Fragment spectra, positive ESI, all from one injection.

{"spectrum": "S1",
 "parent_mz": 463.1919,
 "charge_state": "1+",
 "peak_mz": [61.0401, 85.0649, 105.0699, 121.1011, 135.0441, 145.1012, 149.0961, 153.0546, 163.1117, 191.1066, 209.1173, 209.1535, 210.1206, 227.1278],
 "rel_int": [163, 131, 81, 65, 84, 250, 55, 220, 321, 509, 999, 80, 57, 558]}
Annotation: Formula candidates: C19H31N2O11+ (97% of fragment height). If right, neutral C19H30N2O11, [M+H]+. Assuming C19H31N2O11+: fragments: 227.1278 C12H19O4+, 209.1535 C13H21O2+, 209.1173 C12H17O3+, 191.1066 C12H15O2+, 163.1117 C11H15O+, 153.0546 C8H9O3+, 149.0961 C10H13O+, 145.1012 C11H13+, 135.0441 C8H7O2+, 121.1011 C9H13+, 105.0699 C8H9+, 85.0649 C5H9O+. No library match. Retention 150 s.

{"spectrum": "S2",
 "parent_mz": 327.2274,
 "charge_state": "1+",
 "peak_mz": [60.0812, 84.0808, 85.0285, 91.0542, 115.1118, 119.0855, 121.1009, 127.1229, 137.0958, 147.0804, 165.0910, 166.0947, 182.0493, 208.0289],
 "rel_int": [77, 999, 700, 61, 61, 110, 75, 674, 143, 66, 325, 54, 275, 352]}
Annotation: By mass alone: 127.1229 C7H15N2+, 121.1009 C9H13+, 119.0855 C9H11+, 115.1118 C7H15O+, 91.0542 C7H7+, 85.0285 C4H5O2+, 84.0808 C5H10N+, 60.0812 C3H10N+. Formula candidates: C17H31N2O4+ (86% of fragment height). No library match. Retention 149 s.

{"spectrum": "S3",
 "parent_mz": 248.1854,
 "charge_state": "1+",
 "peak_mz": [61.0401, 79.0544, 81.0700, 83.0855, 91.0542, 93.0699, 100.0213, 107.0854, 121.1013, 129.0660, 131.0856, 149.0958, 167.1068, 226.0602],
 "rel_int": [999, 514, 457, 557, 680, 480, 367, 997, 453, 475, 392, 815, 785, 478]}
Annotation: Best ion formula, uncertain: C12H26NO4+. A better scan would help confirm this. (p = 0.72). Retention 149 s.
Annotated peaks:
- m/z 167.1068 C10H15O2+
- m/z 149.0958 C10H13O+
- m/z 131.0856 C10H11+
- m/z 121.1013 C9H13+
- m/z 107.0854 C8H11+
- m/z 93.0699 C7H9+
- m/z 91.0542 C7H7+
- m/z 83.0855 C6H11+
- m/z 81.0700 C6H9+
- m/z 79.0544 C6H7+

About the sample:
Source: Homo sapiens
Acquired on: Q Exactive
Study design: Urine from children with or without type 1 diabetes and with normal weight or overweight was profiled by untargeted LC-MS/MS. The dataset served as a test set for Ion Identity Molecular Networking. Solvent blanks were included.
Run details: method: C18 RP-UHPLC, positive mode, Q Exactive; material: urine; clinical group: no diabetes, overweight
Data set: IIN - Seed Urine Data
MassIVE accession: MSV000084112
